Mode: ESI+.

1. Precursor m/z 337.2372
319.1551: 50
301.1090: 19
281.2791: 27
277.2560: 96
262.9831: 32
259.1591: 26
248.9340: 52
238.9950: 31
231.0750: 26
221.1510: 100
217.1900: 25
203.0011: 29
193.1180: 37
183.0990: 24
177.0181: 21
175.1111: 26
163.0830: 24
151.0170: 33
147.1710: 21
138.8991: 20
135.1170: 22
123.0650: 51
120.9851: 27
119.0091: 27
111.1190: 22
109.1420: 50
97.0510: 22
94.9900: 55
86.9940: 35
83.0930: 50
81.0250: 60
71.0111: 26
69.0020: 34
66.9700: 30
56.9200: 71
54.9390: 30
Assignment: Ion formula probably C20H33O4+. Much of the strong signal is not assigned to this ion. RT 1894 s.

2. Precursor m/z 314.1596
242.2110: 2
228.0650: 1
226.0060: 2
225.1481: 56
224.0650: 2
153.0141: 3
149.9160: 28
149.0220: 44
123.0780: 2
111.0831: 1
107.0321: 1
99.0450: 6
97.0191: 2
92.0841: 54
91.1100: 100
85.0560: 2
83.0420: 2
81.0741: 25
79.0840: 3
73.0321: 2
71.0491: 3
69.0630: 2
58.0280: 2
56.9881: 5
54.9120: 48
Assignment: Ion formula probably C15H24NO6+. Much of the strong signal is not assigned to this ion. RT 1895 s.

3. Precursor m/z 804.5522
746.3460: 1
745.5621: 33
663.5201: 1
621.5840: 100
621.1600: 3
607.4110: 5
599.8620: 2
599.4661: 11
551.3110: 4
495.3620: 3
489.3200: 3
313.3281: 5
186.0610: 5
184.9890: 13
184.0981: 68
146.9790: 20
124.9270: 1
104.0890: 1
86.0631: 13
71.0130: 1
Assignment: Ion formula probably C46H79NO8P+. A better scan would help confirm this. RT 1895 s.

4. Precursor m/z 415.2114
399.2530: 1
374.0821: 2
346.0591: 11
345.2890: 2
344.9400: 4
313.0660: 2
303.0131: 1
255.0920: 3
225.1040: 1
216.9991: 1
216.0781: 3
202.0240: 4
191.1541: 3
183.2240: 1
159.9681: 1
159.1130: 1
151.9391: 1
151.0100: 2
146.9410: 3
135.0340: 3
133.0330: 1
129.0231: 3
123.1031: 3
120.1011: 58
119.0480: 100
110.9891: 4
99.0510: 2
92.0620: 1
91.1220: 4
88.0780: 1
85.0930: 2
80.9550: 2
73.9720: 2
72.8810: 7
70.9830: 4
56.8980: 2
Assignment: Ion formula probably C24H31O6+. RT 1893 s.
Candidates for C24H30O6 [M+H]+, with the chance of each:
Cc1cccc(C(=O)OOC(C)(C)CCC(C)(C)OOC(=O)c2cccc(C)c2)c1, p=10%
something else, p=90%
Peak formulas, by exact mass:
119.0480: C8H7O+

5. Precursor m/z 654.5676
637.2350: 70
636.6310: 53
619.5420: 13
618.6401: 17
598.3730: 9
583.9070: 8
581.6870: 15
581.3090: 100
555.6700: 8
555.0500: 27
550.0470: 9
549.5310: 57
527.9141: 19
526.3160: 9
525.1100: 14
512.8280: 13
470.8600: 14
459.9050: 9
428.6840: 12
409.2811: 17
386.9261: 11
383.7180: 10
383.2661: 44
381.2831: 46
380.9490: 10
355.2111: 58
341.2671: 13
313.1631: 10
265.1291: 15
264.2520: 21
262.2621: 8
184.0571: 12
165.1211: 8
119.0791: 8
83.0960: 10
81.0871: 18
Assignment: Ion formula probably C39H76NO6+. A better scan would help confirm this. RT 1894 s.

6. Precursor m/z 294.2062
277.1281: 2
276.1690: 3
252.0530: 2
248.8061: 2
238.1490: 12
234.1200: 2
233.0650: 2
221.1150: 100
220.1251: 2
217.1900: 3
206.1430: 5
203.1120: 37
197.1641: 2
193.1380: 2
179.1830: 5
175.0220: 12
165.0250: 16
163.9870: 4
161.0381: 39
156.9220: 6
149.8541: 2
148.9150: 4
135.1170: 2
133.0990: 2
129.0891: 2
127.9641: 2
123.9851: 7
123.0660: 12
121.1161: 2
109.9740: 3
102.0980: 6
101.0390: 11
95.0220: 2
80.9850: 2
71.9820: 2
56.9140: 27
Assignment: Ion formula probably C17H28NO3+. RT 1893 s.

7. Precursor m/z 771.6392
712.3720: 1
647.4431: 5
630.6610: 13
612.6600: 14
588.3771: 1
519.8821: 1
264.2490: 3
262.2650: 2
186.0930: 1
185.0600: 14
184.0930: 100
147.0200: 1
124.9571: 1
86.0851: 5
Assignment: Ion formula probably C44H88N2O6P+. A better scan would help confirm this. RT 1895 s.

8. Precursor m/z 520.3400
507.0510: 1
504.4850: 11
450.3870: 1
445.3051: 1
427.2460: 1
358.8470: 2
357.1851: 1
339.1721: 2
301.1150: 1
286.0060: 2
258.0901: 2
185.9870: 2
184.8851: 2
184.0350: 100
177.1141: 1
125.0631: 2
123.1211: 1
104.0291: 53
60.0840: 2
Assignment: Ion formula probably C26H51NO7P+. A better scan would help confirm this. RT 1895 s.

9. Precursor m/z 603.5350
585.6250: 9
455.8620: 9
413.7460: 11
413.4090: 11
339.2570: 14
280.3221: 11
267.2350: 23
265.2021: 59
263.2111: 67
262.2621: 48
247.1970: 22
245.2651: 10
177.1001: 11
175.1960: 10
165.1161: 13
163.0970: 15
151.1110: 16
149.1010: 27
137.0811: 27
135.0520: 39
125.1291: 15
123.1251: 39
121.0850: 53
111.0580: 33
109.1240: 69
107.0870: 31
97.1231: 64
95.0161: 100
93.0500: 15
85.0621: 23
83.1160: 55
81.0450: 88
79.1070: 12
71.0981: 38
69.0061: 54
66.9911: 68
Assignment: Ion formula probably C39H71O4+. RT 1893 s.

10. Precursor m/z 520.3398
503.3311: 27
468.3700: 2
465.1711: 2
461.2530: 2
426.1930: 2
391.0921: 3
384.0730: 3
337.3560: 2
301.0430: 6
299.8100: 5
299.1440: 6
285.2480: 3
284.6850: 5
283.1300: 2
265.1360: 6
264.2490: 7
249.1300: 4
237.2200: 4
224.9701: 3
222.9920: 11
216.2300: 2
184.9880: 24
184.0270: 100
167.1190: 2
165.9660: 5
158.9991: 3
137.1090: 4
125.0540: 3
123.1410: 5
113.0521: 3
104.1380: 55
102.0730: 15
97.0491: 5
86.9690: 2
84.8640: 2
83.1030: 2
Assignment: Ion formula probably C26H51NO7P+. A better scan would help confirm this. RT 1894 s.

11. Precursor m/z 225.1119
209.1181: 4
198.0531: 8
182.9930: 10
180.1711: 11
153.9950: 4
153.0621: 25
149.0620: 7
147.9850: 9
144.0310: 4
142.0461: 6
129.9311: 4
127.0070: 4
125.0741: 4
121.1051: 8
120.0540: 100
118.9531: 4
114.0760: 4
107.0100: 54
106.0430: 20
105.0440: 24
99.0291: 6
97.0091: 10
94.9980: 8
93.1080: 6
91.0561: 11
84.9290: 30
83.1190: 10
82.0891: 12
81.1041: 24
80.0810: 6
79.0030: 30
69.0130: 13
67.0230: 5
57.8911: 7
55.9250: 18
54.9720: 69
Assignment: Ion formula C12H17O4+; adduct and structure open. A better scan would help confirm this. Much of the strong signal is not assigned to this ion. RT 1892 s.

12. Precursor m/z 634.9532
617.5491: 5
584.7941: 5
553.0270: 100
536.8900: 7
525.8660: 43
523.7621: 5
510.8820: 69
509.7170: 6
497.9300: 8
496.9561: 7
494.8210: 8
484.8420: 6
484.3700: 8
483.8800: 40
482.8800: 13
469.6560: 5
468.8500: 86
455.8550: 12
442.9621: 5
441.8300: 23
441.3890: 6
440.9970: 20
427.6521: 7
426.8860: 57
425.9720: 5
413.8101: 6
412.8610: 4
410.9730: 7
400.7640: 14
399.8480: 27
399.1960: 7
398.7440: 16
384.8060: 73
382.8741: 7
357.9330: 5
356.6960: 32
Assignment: Reads as inorganic or metal-containing ion. RT 1895 s.

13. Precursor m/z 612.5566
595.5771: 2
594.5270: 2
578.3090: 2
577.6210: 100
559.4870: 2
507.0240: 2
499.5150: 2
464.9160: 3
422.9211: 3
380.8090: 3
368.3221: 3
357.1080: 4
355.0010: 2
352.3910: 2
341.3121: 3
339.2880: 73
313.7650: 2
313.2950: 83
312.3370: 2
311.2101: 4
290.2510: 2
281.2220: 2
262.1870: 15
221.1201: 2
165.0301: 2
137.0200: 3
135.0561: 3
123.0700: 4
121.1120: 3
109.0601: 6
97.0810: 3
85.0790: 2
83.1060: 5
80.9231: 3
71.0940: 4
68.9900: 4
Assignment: Ion formula probably C37H74NO5+. RT 1893 s.

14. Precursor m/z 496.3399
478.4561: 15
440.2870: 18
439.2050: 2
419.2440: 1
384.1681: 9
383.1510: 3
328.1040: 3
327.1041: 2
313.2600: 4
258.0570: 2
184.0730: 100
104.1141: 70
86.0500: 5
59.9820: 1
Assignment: Ion formula probably C24H51NO7P+. RT 1895 s.
Peak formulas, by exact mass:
184.0730: C5H15NO4P+

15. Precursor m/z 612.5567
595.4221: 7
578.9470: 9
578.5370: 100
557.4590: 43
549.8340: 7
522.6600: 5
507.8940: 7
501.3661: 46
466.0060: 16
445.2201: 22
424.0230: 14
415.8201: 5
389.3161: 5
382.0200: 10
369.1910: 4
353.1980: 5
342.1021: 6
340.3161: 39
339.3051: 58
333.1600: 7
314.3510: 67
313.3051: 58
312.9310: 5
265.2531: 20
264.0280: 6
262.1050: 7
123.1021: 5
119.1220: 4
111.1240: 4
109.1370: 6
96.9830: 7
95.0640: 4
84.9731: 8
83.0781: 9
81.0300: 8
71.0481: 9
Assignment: Ion formula probably C37H74NO5+. Much of the strong signal is not assigned to this ion. RT 1895 s.

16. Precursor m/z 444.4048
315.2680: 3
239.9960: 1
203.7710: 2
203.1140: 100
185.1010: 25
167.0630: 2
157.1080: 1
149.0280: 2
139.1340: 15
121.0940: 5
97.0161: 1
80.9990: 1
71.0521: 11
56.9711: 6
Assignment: Ion formula C26H54NO4+; adduct and structure open. A better scan would help confirm this. RT 1895 s.

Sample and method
Organism: Homo sapiens
MS platform: Orbitrap Eclipse
Study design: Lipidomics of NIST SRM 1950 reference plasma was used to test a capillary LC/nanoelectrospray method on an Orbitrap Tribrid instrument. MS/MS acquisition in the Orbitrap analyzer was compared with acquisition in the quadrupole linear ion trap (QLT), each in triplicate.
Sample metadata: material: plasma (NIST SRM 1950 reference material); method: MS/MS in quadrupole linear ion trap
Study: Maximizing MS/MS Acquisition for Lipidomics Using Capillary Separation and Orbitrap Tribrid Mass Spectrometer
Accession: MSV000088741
